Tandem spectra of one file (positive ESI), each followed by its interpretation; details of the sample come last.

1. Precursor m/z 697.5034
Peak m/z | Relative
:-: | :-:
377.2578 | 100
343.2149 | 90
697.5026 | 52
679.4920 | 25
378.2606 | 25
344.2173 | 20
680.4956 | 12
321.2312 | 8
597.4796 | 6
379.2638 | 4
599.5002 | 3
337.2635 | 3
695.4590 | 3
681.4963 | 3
Precursor loses H2O to 679.4920. RT = 7.3 min

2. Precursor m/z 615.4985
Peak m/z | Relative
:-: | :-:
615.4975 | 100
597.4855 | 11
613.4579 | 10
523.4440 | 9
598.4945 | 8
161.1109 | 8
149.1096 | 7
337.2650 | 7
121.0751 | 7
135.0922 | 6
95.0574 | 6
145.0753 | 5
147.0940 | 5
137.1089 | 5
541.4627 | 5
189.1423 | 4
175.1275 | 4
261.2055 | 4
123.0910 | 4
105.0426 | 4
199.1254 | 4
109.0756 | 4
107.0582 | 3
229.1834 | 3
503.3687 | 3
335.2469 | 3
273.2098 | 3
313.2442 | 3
Precursor loses H2O to 597.4855. Low-mass fragments fit 145.0753 C9H9N2+, 123.0910 C7H11N2+, 109.0756 C6H9N2+. RT = 7.3 min

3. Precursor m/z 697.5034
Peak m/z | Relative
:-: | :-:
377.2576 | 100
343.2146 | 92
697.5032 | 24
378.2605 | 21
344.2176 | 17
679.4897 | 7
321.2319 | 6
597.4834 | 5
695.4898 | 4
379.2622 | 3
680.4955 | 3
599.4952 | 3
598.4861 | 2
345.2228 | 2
Unassigned. RT = 7.3 min

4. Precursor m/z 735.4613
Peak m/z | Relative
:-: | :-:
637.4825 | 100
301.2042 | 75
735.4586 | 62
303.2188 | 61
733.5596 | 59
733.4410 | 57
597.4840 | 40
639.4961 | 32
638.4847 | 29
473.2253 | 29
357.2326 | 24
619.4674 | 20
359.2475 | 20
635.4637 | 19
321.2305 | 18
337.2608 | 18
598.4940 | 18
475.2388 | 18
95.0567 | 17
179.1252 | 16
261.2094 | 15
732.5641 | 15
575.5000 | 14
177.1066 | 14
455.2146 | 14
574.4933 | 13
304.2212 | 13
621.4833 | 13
Precursor loses H3PO4 to 637.4825. RT = 7.5 min

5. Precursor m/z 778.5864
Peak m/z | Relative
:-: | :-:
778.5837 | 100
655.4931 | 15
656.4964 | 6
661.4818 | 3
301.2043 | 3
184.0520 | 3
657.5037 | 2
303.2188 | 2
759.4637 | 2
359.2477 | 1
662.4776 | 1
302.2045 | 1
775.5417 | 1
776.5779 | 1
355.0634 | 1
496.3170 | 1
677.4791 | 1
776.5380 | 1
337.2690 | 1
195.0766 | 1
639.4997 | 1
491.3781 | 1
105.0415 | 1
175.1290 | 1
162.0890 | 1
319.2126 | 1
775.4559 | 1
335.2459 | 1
Tentatively the lipid HexCer 37:2;O3 (C43H81NO9, [M+Na]+). Another ion of the same compound would help confirm this. Estimated probability 0.51. RT = 7.6 min.
Assigned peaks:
- 778.5837 C43H81NNaO9+ (precursor)
- 657.5037 C39H70NaO6+
- 655.4931 C41H67O6+
- 639.4997 C41H67O5+
- 303.2188 C19H29NO2+•
- 301.2043 C19H27NO2+•
- 184.0520 C12H8O2+•

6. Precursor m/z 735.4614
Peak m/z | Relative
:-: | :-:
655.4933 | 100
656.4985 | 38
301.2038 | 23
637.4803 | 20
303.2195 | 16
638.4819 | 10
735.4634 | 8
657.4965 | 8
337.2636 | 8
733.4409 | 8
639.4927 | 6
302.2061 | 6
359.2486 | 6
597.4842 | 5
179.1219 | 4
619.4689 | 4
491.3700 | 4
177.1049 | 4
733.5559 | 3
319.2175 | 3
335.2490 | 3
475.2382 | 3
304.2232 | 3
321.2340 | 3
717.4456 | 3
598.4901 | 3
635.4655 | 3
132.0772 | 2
Precursor loses HPO3 to 655.4933, H3PO4 to 637.4803. RT = 7.5 min

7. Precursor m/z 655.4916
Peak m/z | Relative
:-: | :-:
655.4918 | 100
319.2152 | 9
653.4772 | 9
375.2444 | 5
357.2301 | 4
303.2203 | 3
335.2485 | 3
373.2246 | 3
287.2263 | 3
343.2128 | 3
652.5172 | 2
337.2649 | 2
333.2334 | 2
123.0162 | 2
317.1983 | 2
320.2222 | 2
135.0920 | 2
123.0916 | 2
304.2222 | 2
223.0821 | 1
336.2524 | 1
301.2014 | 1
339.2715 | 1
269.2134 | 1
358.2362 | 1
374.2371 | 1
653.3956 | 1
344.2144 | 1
Low-mass fragments fit 135.0920 C8H11N2+, 123.0916 C7H11N2+. RT = 7.6 min

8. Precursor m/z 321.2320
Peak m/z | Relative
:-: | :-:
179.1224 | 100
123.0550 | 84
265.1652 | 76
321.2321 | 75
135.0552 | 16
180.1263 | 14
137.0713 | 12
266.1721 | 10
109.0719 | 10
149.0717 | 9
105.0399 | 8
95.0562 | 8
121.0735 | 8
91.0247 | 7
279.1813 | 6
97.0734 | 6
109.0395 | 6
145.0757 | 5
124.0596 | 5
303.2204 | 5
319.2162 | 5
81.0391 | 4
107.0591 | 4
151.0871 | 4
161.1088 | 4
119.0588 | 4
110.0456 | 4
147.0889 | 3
Low-mass fragments fit 145.0757 C9H9N2+, 109.0395 C5H5N2O+. RT = 7.4 min

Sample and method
Organism or sample type: Collybia cookei
Acquired on: impact HD
Setting: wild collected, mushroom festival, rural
Extract: methanol
Material: mushroom fruiting body tissue
Data set: Mount Pisgah Mushrooms 2019 Samples
Keywords: Mushrooms, Mount Pisgah
